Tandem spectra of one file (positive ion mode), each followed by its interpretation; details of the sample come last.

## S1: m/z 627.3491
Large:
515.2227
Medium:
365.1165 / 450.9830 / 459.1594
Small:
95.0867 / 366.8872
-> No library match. Candidate ion formulas, none certain: C38H47N2O6+ (80% of fragment height). RT 64.3 min.

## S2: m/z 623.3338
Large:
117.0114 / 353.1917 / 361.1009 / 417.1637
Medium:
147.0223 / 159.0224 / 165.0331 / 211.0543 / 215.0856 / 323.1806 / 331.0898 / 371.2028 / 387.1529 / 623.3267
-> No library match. Candidate ion formulas, none certain: C33H53O7P2+ (97% of fragment height). RT 66.1 min.

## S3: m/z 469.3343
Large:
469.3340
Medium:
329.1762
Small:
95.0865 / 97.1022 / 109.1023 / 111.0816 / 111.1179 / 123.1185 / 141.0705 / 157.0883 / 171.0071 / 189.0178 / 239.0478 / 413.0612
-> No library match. Candidate ion formulas, none certain: C23H50O7P+ (81% of fragment height). Low-mass fragments fit 157.0883 C8H13O3+, 111.1179 C8H15+, 109.1023 C8H13+, 97.1022 C7H13+, 95.0865 C7H11+. RT 66.7 min.

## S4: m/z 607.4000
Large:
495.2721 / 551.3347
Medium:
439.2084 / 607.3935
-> Assigned ions: 551.3347 C34H48O4P+, 495.2721 C30H40O4P+, 439.2084 C26H32O4P+. Ion C38H56O4P+, likely [M+H]+ of C38H55O4P; structure open. RT 66.2 min.
Structure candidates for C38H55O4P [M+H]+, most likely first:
CC(C)(C)c1ccc(OP(=O)(Oc2ccc(C(C)(C)C)cc2C(C)(C)C)Oc2ccc(C(C)(C)C)cc2C(C)(C)C)cc1 (in silico), p=16%
(2-tert-butylphenyl) bis(2,4-ditert-butylphenyl) phosphate, CC(C)(C)c1ccc(OP(=O)(Oc2ccccc2C(C)(C)C)Oc2ccc(C(C)(C)C)cc2C(C)(C)C)c(C(C)(C)C)c1, p=4%
none of these, p=80%

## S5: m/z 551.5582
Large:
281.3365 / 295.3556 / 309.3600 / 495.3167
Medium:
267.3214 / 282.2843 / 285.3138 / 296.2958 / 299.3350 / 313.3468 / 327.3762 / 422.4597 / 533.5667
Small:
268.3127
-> The ion is C35H71N2O2+. A better scan would help confirm this. Some main peaks are unassigned, so the spectrum may be mixed. RT 65.9 min.

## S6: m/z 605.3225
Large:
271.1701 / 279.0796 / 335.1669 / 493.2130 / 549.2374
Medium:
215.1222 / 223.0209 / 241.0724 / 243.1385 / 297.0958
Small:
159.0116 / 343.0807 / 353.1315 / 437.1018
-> The ion is C33H51O6P2+. A better scan would help confirm this. RT 64.3 min.

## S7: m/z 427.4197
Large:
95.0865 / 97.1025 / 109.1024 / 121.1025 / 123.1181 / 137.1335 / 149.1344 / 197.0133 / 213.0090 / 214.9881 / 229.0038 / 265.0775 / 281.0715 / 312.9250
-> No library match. Formula: undetermined. Low-mass fragments fit 149.1344 C11H17+, 123.1181 C9H15+, 109.1024 C8H13+, 97.1025 C7H13+, 95.0865 C7H11+. RT 65.0 min.

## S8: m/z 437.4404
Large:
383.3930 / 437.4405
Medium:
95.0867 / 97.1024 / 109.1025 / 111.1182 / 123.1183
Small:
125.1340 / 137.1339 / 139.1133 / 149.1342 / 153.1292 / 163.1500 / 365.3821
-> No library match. Candidate ion formulas, none certain: C29H57O2+ (100% of fragment height). If C29H57O2+: assigned ions: 383.3930 C25H51O2+, 95.0867 C7H11+. RT 66.9 min.

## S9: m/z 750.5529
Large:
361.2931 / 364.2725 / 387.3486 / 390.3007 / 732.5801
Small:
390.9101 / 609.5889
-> The ion is C43H77NO7P+. RT 64.7 min.

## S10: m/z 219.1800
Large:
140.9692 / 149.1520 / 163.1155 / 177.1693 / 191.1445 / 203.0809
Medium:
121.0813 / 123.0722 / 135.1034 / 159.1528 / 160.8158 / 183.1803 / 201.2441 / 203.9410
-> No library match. Formula: undetermined. Losses from the precursor: C2H2O to 177.1693. RT 64.7 min.

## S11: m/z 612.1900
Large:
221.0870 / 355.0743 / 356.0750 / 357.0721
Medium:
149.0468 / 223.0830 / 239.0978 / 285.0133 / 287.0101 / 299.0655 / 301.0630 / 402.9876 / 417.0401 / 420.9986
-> Likely siloxane background ion. A better scan would help confirm this. RT 65.8 min.

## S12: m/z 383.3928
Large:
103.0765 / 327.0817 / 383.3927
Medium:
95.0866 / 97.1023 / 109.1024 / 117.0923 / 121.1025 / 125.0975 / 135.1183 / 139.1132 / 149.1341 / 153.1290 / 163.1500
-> Peaks explained: 103.0765 C5H11O2+, 97.1023 C7H13+. Ion C25H51O2+, likely [M+H]+ of C25H50O2; structure open. Class: Fatty Acyls. RT 66.9 min.
Structure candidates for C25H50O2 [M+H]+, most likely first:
Methyl tetracosanoate, CCCCCCCCCCCCCCCCCCCCCCCC(=O)OC, p=38%
none of these, p=62%

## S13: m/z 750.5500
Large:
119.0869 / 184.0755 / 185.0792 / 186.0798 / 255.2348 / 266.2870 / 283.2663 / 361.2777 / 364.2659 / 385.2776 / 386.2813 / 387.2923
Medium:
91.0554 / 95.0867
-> Ion formula probably C43H77NO7P+. A better scan would help confirm this. RT 63.7 min.

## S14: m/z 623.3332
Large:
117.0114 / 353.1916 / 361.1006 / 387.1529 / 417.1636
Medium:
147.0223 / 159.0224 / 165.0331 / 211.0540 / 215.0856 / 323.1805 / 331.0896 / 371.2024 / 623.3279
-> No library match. Candidate ion formulas, none certain: C33H53O7P2+ (97% of fragment height). RT 64.0 min.

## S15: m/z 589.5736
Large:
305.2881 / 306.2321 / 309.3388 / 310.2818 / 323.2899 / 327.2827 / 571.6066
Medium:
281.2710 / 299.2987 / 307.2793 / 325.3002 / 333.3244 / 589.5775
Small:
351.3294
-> The ion is C38H73N2O2+. A better scan would help confirm this. RT 66.8 min.

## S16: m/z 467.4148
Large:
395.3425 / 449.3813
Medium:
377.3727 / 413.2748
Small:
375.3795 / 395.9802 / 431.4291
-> Ion formula probably C29H55O4+. A better scan would help confirm this. Some main peaks are unassigned, so the spectrum may be mixed. RT 64.7 min.

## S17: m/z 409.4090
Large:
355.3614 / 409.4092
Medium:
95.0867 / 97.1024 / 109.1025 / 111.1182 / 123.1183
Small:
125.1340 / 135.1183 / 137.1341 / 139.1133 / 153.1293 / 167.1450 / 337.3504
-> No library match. Candidate ion formulas, none certain: C27H53O2+ (100% of fragment height). If right, neutral C27H52O2, [M+H]+. If C27H53O2+: fragment formulas: 355.3614 C23H47O2+, 109.1025 C8H13+, 95.0867 C7H11+. RT 64.6 min.

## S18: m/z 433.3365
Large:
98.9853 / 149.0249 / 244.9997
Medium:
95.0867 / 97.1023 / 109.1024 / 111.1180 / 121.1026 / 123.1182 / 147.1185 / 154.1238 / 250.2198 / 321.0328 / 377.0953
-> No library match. Formula: undetermined. Low-mass fragments fit 147.1185 C11H15+, 123.1182 C9H15+, 109.1024 C8H13+, 97.1023 C7H13+, 95.0867 C7H11+. RT 64.5 min.

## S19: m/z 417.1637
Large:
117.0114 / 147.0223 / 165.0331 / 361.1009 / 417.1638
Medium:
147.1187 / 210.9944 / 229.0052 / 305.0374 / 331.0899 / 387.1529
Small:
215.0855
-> Assigned ions: 387.1529 C18H29O5P2+, 361.1009 C15H23O6P2+, 305.0374 C11H15O6P2+, 229.0052 C5H11O6P2+, 147.1187 C11H15+, 147.0223 C5H8O3P+. Tentatively CC(C)(C)c1ccc(OP2OCC3(COP(O)OC3)CO2)c(C(C)(C)C)c1 or a related isomer (C19H30O6P2, [M+H]+). RT 66.9 min.
Structure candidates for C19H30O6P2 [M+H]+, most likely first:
CC(C)(C)c1ccc(OP2OCC3(COP(O)OC3)CO2)c(C(C)(C)C)c1, p=35%
CC(C)(C)c1cccc(C(C)(C)C)c1OP1OCC2(COP(O)OC2)CO1 (in silico), p=3%
none of these, p=62%

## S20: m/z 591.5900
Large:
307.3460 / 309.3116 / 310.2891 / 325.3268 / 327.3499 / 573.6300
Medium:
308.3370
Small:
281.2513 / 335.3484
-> The ion is C38H75N2O2+. A better scan would help confirm this. Some main peaks are unassigned, so the spectrum may be mixed. RT 67.6 min.

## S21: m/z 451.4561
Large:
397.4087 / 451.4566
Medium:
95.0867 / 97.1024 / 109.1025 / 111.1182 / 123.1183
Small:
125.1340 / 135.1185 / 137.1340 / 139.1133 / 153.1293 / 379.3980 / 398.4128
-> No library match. Candidate ion formulas, none certain: C30H59O2+ (95% of fragment height). If C30H59O2+: fragment formulas: 397.4087 C26H53O2+, 97.1024 C7H13+, 95.0867 C7H11+. RT 67.8 min.

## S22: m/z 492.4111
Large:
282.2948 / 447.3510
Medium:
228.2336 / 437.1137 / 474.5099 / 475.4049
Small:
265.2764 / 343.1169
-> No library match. Candidate ion formulas, none certain: C30H54NO4+ (43% of fragment height). RT 65.6 min.

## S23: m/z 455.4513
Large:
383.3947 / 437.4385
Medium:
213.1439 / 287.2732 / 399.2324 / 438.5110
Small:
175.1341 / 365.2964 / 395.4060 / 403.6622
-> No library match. Candidate ion formulas, none certain: C29H59O3+ (35% of fragment height). If right, neutral C29H58O3, [M+H]+. If C29H59O3+: main product ions: 437.4385 C29H57O2+, 383.3947 C25H51O2+. RT 67.0 min.

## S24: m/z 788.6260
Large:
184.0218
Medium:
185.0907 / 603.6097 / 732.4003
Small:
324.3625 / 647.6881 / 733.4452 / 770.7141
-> Ion formula probably C44H87NO8P+. RT 63.7 min.

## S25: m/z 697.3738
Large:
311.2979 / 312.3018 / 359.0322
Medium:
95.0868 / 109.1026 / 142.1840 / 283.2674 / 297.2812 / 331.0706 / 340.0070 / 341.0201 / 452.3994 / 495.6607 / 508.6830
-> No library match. Formula: undetermined. Low-mass fragments fit 109.1026 C8H13+, 95.0868 C7H11+. RT 64.4 min.

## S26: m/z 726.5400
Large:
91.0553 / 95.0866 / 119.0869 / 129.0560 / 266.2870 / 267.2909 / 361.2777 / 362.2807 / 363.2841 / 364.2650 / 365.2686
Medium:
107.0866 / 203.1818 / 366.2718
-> Ion formula probably C41H75NO7P+. The selected precursor is its M+2 isotope peak. RT 64.0 min.

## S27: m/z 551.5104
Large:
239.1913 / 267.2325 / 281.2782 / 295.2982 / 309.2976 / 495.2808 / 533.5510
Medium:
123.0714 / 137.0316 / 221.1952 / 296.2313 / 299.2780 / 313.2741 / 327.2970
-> Ion formula probably C35H67O4+. A better scan would help confirm this. RT 67.7 min.

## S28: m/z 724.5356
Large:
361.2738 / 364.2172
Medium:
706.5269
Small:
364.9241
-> The ion is C41H75NO7P+. A better scan would help confirm this. RT 63.9 min.

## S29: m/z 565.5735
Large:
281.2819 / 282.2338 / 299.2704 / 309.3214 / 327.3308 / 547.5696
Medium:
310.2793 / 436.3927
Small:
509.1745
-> The ion is C36H73N2O2+. A better scan would help confirm this. RT 65.8 min.

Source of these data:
Organism or sample type: Mus musculus
Acquired on: LTQ Orbitrap Velos
Preparation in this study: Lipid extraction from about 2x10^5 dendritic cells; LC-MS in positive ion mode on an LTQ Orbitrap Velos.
Time: 24 h
Method: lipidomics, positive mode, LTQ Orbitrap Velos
Material: dendritic cells
Treatment: mock inoculum
Dataset: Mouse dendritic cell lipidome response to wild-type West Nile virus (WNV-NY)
